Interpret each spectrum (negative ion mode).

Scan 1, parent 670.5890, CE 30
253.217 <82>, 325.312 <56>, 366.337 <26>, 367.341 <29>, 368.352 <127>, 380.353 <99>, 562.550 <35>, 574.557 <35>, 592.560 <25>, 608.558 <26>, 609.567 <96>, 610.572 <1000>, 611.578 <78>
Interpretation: Composition C40H78NO6-; not identified further. The selected precursor is its M+2 isotope peak. It comes off at 16.6 min.

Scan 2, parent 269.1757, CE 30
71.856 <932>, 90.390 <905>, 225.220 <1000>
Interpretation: Tentative composition C15H25O4-. This scan alone may not settle the call. The spectrum may be mixed. It comes off at 16.6 min.

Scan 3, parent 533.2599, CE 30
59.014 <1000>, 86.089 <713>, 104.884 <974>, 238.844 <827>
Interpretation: Tentative composition C25H41O12-. This ion alone may not settle the call. Some main peaks are unassigned, so the spectrum may be mixed. The spectrum may be mixed. It comes off at 16.6 min.

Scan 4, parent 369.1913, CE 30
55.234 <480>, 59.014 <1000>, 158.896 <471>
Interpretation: Composition C19H29O7-; not identified further. This ion alone may not settle the call. (p = 0.96) The spectrum may be mixed. It comes off at 16.6 min.
Annotated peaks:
- 59.014 C2H3O2-

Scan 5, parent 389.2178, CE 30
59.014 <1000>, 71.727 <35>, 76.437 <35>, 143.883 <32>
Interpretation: Tentative composition C19H33O8-. This scan alone may not settle the call. (p = 0.88) The spectrum may be mixed. It comes off at 16.7 min.
Annotated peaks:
- 59.014 C2H3O2-

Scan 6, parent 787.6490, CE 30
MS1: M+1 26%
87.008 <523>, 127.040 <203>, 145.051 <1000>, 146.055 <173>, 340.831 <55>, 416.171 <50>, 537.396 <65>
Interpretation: No formula scored well. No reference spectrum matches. It comes off at 16.7 min.

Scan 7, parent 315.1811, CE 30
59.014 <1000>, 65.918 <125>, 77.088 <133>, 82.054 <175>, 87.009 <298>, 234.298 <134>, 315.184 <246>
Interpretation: Tentative composition C16H27O6-. (p = 0.65) The spectrum may be mixed. It comes off at 16.7 min.
Annotated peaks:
- 59.014 C2H3O2-
- 87.009 C3H3O3-
- 315.184 precursor

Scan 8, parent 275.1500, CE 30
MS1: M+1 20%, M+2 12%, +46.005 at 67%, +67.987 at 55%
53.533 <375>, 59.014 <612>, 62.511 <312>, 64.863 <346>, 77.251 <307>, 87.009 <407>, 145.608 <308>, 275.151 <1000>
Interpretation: Tentative composition C13H23O6-. It comes off at 16.7 min.

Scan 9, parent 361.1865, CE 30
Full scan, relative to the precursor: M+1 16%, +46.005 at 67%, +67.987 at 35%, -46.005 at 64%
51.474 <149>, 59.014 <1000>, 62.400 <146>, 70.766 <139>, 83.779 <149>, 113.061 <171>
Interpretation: Composition C17H29O8-; not identified further. (p = 0.99). It comes off at 16.8 min.
Annotated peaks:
- 59.014 C2H3O2-
- 113.061 C6H9O2-

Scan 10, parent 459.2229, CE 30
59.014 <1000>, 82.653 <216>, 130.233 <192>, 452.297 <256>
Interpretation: Tentative composition C22H35O10-. This ion alone may not settle the call. (p = 0.82) The spectrum may be mixed. It comes off at 16.8 min.
Annotated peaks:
- 59.014 C2H3O2-

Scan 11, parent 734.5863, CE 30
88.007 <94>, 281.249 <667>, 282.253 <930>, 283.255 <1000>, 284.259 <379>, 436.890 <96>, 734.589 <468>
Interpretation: Tentative composition C44H81NO5P-. This ion alone may not settle the call. (p = 0.57). It comes off at 16.8 min.
Annotated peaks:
- 281.249 C18H33O2-
- 734.589 precursor

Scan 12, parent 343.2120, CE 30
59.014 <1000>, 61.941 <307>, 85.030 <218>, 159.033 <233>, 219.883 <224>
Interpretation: Tentative composition C18H31O6-. (p = 0.85) The spectrum may be mixed. It comes off at 16.9 min.
Annotated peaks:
- 59.014 C2H3O2-
- 85.030 C4H5O2-

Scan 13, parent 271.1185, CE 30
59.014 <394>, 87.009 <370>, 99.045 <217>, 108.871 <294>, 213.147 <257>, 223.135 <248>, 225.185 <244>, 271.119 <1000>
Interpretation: Composition C13H19O6-; not identified further. This scan alone may not settle the call. The spectrum may be mixed. It comes off at 16.9 min.

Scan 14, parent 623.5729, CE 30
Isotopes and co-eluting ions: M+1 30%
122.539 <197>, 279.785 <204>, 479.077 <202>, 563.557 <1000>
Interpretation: Tentative composition C38H75N2O4-. This scan alone may not settle the call. It comes off at 16.9 min.

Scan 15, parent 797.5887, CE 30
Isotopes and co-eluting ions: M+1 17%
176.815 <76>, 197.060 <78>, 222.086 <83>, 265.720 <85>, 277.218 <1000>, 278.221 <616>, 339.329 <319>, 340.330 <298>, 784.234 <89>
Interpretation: Composition C45H83NO8P-; not identified further. The selected precursor is its M+1 isotope peak. It comes off at 16.9 min.

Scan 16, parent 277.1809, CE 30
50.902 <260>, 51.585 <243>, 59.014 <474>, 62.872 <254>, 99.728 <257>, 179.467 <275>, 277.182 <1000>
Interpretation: Composition C17H25O3-; not identified further. This scan alone may not settle the call. The spectrum may be mixed. It comes off at 16.9 min.

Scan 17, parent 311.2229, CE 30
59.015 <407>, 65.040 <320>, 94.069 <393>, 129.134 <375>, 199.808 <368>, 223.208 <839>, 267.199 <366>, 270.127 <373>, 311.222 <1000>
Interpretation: Tentative composition C18H31O4-. This scan alone may not settle the call. The spectrum may be mixed. It comes off at 17.0 min.

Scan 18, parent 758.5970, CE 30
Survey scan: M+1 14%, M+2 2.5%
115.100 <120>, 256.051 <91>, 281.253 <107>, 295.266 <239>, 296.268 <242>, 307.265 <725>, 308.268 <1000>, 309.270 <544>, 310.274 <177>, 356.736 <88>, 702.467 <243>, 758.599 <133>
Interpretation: Tentative composition C43H83NO7P-. The selected precursor is its M+2 isotope peak. It comes off at 17.0 min.

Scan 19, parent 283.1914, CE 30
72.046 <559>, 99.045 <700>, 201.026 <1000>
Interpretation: Composition C16H27O4-; not identified further. This scan alone may not settle the call. The spectrum may be mixed. It comes off at 17.0 min.

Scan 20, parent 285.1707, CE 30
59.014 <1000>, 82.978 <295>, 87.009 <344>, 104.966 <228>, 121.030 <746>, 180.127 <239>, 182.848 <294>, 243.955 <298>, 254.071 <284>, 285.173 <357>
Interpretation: Tentative composition C15H25O5-. This scan alone may not settle the call. (p = 0.87) The spectrum may be mixed. It comes off at 17.0 min.
Annotated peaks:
- 59.014 C2H3O2-
- 87.009 C3H3O3- (C12H22O2 lost)
- 121.030 C7H5O2- (C8H20O3 lost)
- 285.173 precursor

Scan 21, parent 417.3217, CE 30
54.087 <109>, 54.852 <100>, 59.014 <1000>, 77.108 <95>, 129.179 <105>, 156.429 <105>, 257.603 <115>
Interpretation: Tentative composition C23H45O6-. This scan alone may not settle the call. (p = 0.85) The spectrum may be mixed. It comes off at 17.0 min.
Annotated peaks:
- 59.014 C2H3O2-

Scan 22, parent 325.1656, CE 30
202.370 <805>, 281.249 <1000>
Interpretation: Tentative composition C17H25O6-. This ion alone may not settle the call. The spectrum may be mixed. It comes off at 17.1 min.

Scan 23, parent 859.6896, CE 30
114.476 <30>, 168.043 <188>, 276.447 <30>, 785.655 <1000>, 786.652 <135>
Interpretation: [M+CH3COO]- of SM 41:1;O2, C46H93N2O6P. (p = 0.97). It comes off at 17.2 min.
Annotated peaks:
- 168.043 C4H11NO4P-
- 785.655 C45H90N2O6P- (C3H6O2 lost)

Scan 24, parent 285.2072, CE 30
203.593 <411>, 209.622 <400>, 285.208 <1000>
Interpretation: Tentative composition C16H29O4-. This scan alone may not settle the call. The spectrum may be mixed. It comes off at 17.2 min.

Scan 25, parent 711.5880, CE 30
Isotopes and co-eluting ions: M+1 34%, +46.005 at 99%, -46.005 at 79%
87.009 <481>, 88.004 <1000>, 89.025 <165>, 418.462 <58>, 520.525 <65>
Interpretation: Tentative formulas, best first: C41H79N2O7- (81% of fragment height). Assuming C41H79N2O7-: assigned ions: 89.025 C3H5O3-, 88.004 C2H2NO3-, 87.009 C3H3O3-. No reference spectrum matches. It comes off at 17.2 min.

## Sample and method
Source: Caenorhabditis elegans
MS platform: Thermo Orbitrap ID-X Tribrid
Sample metadata: genotype: osm-8(dr170) ptr-23(dr180) double mutant; material: whole worms (day 1 adults); method: negative mode lipidomics, C18; medium: NGM plates with OP50, 51 mM NaCl; time: day 1 adult; sample source: C.Elegans tissue
Project: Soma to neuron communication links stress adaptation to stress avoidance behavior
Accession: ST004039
